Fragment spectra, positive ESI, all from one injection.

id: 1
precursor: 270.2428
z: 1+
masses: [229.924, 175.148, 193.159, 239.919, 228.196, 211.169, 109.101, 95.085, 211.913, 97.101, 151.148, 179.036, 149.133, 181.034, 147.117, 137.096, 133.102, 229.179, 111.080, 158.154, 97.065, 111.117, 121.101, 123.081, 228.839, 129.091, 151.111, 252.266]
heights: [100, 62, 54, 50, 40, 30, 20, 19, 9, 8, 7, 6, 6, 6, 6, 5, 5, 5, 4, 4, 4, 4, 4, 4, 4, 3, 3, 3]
assignment: [null, "C13H19+ loss of C3H13NO2", "C13H21O+ loss of C3H11NO", null, "C13H26NO2+ loss of C3H6", "C13H23O2+ loss of C3H9N", "C8H13+", "C7H11+", null, "C7H13+", "C11H19+", null, null, null, "C11H15+", "C9H13O+", "C10H13+", null, "C7H11O+", "C9H20NO+", null, null, null, null, null, null, null, null]
Annotation: Ion formula probably C16H32NO2+. A better scan would help confirm this. Elutes at 588 s.

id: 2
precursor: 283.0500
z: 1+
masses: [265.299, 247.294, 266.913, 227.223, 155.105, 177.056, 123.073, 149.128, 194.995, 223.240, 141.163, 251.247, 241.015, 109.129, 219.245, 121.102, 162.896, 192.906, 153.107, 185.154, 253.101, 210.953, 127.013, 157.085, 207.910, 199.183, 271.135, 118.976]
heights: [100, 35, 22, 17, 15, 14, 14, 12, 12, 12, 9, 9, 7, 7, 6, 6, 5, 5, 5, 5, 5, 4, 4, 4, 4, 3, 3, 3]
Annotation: Unassigned. Elutes at 399 s.

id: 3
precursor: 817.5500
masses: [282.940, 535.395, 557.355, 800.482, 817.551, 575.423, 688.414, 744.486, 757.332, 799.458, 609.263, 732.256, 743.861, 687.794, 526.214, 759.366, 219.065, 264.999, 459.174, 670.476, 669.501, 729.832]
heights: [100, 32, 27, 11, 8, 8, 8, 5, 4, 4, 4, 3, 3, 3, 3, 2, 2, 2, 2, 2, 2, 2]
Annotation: Ion formula probably C48H73N4O7+. Another ion of the same compound would help confirm this. Some main peaks are unassigned, so the spectrum may be mixed. Elutes at 810 s.

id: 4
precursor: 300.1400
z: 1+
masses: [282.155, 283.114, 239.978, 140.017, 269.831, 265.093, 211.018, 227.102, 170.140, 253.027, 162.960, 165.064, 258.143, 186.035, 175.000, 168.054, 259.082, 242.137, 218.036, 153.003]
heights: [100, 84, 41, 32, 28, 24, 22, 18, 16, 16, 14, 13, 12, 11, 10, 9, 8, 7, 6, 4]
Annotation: Neutral losses: NH3 to 283.114. By mass alone: 170.140 C7H16N5+. Elutes at 1833 s.

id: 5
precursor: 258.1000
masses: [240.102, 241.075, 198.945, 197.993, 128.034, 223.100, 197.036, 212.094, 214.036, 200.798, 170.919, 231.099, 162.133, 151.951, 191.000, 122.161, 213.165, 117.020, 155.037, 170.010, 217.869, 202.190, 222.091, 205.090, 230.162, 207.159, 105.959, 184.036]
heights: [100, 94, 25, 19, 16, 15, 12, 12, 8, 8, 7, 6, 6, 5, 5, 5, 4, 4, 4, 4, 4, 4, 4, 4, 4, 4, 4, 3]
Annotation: Neutral losses: NH3 to 241.075, CH2O2 to 212.094. Elutes at 1981 s.

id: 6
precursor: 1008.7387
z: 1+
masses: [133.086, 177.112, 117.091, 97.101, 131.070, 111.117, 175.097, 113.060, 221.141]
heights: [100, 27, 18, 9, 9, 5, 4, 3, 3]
assignment: ["C6H13O3+", "C8H17O4+", "C6H13O2+", "C7H13+", "C6H11O3+", "C8H15+", "C8H15O4+", null, null]
Annotation: Tentatively CCCCCCCCCCCCCCCCOCCOCCOCCOCCOCCOCCOCCOCCOCCOCCOCCOCCOCCOCCOCCOCCOCCO or a related isomer (C50H102O18, [M+NH4]+). Elutes at 550 s.
Ranked candidates for C50H102O18 [M+NH4]+: CCCCCCCCCCCCCCCCOCCOCCOCCOCCOCCOCCOCCOCCOCCOCCOCCOCCOCCOCCOCCOCCOCCO 52% | other 48%

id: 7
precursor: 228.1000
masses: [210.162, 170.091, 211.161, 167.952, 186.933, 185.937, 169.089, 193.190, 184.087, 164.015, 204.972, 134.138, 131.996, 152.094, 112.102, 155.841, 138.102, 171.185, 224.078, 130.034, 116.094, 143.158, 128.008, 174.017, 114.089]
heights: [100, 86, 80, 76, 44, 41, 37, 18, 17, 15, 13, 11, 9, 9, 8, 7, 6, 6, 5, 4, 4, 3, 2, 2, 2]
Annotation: By mass alone: 138.102 C7H12N3+. Elutes at 1975 s.

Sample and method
Species: Homo sapiens
MS platform: LTQ Velos ETD
Material: blood plasma
Clinical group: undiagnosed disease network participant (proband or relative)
Method: LC-MS/MS lipidomics positive mode
Dataset: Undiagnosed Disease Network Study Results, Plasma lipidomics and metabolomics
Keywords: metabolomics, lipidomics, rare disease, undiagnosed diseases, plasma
